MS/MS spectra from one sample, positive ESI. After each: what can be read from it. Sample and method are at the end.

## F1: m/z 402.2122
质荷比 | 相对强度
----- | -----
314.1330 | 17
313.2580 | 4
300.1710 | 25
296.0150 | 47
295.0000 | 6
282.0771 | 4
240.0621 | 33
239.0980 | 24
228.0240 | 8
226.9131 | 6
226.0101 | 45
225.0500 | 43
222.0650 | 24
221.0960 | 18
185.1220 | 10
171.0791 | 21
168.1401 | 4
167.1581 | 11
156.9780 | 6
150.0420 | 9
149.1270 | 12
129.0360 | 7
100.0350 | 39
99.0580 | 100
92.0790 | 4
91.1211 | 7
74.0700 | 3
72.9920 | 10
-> Likely siloxane background ion. A better scan would help confirm this. Estimated probability 0.93. Eluted at 2705 s.

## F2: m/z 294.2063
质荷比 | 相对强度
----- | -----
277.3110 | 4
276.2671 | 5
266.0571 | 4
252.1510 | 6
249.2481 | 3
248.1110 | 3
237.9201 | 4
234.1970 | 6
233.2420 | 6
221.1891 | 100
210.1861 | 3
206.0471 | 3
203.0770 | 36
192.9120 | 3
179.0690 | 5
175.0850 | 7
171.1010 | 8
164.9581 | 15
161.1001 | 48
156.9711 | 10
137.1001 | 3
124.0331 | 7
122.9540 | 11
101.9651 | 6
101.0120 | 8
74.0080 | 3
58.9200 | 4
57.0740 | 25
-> The ion is C17H28NO3+. Much of the strong signal is not assigned to this ion. Eluted at 2705 s.

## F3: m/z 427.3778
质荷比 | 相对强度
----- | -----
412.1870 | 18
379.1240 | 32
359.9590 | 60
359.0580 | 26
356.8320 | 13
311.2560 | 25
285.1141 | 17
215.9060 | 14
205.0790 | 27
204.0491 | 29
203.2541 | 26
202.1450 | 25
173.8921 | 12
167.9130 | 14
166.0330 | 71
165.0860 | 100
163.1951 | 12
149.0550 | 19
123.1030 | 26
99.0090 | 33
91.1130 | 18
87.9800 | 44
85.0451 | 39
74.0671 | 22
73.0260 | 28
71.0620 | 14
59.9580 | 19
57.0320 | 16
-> The ion is C26H51O4+. A better scan would help confirm this. Much of the strong signal is not assigned to this ion. Eluted at 2705 s.

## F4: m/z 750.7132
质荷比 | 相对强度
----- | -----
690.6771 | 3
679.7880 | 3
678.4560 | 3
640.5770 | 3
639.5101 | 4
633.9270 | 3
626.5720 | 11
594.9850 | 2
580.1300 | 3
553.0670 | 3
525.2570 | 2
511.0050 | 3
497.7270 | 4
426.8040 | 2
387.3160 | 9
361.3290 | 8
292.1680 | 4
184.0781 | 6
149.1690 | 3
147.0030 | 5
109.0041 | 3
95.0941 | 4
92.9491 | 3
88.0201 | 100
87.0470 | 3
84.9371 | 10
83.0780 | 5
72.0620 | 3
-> Ion formula probably C51H92NO2+. A better scan would help confirm this. Much of the strong signal is not assigned to this ion. Eluted at 2705 s.

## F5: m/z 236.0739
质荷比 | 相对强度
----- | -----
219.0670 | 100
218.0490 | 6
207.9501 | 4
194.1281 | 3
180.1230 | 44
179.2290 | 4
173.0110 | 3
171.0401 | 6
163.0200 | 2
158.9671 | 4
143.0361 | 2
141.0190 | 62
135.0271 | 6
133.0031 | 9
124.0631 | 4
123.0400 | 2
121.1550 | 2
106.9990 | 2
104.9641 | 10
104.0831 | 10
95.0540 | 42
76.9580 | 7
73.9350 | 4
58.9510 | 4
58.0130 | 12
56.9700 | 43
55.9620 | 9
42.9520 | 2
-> Mass differences fit C2H8NO4P to 95.0540. Eluted at 2705 s.

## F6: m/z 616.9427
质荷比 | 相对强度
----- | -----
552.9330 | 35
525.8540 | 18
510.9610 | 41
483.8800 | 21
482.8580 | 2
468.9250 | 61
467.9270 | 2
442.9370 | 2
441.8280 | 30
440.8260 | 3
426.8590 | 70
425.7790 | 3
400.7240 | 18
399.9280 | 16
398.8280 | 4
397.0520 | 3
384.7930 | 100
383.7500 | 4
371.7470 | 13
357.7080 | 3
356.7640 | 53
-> Likely inorganic or metal-containing ion. Estimated probability 0.65. Eluted at 2705 s.

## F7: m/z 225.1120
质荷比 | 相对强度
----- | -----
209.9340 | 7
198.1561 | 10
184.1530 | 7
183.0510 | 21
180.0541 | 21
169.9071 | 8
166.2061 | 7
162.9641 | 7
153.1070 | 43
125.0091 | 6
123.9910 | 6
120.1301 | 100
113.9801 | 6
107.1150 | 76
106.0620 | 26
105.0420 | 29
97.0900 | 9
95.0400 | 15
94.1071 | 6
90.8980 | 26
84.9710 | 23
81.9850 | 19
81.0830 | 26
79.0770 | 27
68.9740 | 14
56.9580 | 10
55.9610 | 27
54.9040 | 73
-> The ion is C12H17O4+. A better scan would help confirm this. Much of the strong signal is not assigned to this ion. Eluted at 2705 s.

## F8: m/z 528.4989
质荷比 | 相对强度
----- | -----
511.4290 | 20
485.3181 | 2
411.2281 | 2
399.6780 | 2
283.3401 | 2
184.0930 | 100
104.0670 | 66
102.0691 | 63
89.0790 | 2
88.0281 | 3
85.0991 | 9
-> Ion formula probably C32H66NO4+. Much of the strong signal is not assigned to this ion. Eluted at 2705 s.

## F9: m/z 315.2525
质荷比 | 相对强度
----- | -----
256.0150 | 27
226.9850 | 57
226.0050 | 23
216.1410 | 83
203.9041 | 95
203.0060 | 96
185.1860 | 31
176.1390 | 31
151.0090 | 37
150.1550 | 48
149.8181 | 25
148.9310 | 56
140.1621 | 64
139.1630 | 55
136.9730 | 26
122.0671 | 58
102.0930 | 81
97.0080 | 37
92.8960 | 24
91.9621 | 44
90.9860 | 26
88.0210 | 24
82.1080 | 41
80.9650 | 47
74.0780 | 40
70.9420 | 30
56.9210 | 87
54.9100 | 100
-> Ion formula probably C18H35O4+. A better scan would help confirm this. Much of the strong signal is not assigned to this ion. Eluted at 2705 s.

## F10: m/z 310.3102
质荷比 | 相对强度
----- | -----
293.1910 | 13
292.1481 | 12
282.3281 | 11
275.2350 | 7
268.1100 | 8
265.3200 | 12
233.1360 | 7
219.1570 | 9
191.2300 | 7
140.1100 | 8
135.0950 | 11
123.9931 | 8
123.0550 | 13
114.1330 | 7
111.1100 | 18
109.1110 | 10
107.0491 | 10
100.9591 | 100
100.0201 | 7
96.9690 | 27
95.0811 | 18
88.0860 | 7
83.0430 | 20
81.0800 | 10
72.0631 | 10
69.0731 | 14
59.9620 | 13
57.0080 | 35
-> Not annotated. Eluted at 2704 s.

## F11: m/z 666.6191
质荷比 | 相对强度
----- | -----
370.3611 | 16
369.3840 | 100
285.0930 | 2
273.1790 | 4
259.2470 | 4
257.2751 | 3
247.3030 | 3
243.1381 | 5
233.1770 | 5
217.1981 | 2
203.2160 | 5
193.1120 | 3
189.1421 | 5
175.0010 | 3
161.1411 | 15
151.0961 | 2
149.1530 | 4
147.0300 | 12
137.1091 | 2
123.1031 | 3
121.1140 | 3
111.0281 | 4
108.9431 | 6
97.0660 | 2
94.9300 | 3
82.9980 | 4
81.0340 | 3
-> The ion is C45H80NO2+. A better scan would help confirm this. Much of the strong signal is not assigned to this ion. Eluted at 2705 s.

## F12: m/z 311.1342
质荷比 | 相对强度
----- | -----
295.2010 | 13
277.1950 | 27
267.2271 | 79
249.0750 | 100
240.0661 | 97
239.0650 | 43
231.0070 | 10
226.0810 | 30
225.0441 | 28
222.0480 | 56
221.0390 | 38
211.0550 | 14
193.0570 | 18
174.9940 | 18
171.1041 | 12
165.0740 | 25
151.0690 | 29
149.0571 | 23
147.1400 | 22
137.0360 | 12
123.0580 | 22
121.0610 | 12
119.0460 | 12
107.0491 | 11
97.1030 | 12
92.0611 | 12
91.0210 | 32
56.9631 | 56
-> Likely siloxane background ion. A better scan would help confirm this. Estimated probability 0.93. Eluted at 2705 s.

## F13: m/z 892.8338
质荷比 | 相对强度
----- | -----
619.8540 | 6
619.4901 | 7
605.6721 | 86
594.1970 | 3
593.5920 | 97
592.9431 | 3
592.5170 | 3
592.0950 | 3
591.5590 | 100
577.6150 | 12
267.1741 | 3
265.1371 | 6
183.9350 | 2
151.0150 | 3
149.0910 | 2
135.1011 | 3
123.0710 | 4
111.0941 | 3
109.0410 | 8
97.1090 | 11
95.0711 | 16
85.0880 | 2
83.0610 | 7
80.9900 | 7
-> Ion formula probably C56H110NO6+. Eluted at 2705 s.

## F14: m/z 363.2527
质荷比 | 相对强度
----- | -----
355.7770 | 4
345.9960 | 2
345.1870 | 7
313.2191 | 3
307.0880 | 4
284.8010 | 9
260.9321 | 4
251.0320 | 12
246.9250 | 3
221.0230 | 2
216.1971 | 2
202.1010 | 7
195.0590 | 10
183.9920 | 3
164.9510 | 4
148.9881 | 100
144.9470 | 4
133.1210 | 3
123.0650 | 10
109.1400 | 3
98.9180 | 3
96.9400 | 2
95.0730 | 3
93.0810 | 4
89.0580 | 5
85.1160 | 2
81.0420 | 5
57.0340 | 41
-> Ion formula probably C22H35O4+. Much of the strong signal is not assigned to this ion. Eluted at 2704 s.

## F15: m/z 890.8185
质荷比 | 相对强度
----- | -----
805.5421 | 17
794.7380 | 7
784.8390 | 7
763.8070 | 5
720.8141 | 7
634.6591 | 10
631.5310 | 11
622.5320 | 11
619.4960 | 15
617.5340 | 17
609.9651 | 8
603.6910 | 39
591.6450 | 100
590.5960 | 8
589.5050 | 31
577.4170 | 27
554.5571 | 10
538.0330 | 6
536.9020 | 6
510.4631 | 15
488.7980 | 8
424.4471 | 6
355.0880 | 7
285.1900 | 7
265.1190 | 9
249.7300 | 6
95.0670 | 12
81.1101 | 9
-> Ion formula probably C56H108NO6+. Eluted at 2705 s.

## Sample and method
Organism or sample type: Homo sapiens
Instrument: Orbitrap Eclipse
Sample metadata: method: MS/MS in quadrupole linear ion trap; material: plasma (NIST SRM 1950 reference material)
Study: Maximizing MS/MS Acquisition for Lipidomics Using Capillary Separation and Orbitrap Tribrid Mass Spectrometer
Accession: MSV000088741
